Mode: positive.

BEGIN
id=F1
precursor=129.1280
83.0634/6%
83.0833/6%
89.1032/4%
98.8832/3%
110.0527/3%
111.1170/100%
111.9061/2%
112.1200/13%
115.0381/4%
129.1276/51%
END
The ion is C8H17O+. A better scan would help confirm this. (p = 0.98). RT 3.7 min.
Assigned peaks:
- m/z 111.1170 C8H15+ (loss of H2O)
- m/z 129.1276 C8H17O+ (precursor)
Possible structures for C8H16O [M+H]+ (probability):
- 0.06 2,5-diethyloxolane, CCC1CCC(CC)O1
- 0.05 2,2,3,4,4-pentamethyloxetane, CC1C(C)(C)OC1(C)C
- 0.04 2,2,5,5-Tetramethyltetrahydrofuran, CC1(C)CCC(C)(C)O1
- 0.03 3,5-dimethylcyclohexanol, CC1CC(C)CC(O)C1
- 0.03 2,5-dimethylhex-5-en-2-ol, C=C(C)CCC(C)(C)O
- 0.79 something else

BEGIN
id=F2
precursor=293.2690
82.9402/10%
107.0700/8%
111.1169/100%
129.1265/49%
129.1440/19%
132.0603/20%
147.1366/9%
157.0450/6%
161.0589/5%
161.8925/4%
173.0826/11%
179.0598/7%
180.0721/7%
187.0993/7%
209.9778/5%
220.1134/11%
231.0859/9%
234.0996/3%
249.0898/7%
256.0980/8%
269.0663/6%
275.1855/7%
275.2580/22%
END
The ion is C16H37O4+. A better scan would help confirm this. (p = 0.97). RT 3.7 min.
Assigned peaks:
- m/z 107.0700 C4H11O3+
- m/z 111.1169 C8H15+
- m/z 129.1265 C8H17O+
- m/z 147.1366 C8H19O2+
- m/z 275.2580 C16H35O3+ (loss of H2O)

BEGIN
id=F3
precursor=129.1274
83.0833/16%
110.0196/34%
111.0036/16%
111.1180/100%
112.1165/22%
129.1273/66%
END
Likely formula C8H16O ([M+H]+, ion C8H17O+). (p = 0.87). RT 3.7 min.
Assigned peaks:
- m/z 111.1180 C8H15+ (loss of H2O)
- m/z 129.1273 C8H17O+ (precursor)
Possible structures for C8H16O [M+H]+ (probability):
- 0.15 3,5-dimethylcyclohexanol, CC1CC(C)CC(O)C1
- 0.05 2,5-diethyloxolane, CCC1CCC(CC)O1
- 0.04 3,4-Dimethylcyclohexanol, CC1CCC(O)CC1C
- 0.76 something else

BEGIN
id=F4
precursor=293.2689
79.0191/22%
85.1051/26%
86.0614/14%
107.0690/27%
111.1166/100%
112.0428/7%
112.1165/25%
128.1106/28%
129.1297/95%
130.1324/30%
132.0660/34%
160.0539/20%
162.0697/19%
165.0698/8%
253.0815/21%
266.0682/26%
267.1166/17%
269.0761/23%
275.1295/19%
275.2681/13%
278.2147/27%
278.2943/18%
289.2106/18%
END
The ion is C16H37O4+. A better scan would help confirm this. Some main peaks are unassigned, so the spectrum may be mixed. RT 3.8 min.

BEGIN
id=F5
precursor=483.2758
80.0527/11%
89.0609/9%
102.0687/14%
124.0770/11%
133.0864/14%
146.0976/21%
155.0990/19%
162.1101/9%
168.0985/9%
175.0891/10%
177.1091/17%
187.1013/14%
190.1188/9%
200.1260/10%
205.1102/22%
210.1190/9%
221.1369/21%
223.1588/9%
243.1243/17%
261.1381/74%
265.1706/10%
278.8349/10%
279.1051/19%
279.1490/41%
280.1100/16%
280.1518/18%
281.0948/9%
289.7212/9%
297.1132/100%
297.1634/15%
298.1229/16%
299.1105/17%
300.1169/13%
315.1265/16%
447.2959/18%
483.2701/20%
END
Neutral losses: HCl to 447.2959. Low-mass fragments fit 124.0770 C7H10NO+, 89.0609 C4H9O2+. RT 4.6 min.

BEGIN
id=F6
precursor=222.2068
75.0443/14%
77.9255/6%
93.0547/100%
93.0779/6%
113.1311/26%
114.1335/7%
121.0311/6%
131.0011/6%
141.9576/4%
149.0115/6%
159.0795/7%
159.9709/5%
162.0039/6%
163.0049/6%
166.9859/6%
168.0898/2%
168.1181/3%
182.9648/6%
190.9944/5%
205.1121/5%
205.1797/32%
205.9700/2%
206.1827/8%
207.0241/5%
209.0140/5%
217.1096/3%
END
Ion formula probably C11H28NO3+. A better scan would help confirm this. (p = 0.78). RT 4.6 min.
Assigned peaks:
- m/z 75.0443 C3H7O2+
- m/z 93.0547 C3H9O3+
- m/z 113.1311 C8H17+
- m/z 205.1797 C11H25O3+ (loss of NH3)

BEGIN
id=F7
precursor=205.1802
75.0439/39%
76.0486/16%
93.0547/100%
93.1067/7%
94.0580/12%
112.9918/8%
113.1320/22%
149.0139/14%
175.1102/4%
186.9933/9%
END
Likely formula C11H24O3 ([M+H]+, ion C11H25O3+). A better scan would help confirm this. (p = 0.74). RT 4.7 min.
Assigned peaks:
- m/z 75.0439 C3H7O2+
- m/z 93.0547 C3H9O3+
- m/z 113.1320 C8H17+ (loss of C3H8O3)

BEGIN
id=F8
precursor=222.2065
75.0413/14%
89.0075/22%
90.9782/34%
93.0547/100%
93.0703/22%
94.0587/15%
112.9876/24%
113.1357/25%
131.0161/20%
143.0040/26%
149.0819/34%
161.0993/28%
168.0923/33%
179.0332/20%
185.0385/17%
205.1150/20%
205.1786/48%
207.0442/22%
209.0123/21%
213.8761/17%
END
Ion formula probably C11H28NO3+. Some main peaks are unassigned, so the spectrum may be mixed. RT 4.7 min.

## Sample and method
Organism listed for the study: Homo sapiens
MS platform: maXis
Study design: Personal beauty products brought in by volunteers were analysed by LC-MS/MS to catalogue ingredients that later appear on skin. The products were sampled before the study (T0) and when volunteers returned to their normal routine (weeks 7-9). Each run is one product from one volunteer.
Method: UPLC-Q-TOF maXis positive mode
Material: personal beauty product
Data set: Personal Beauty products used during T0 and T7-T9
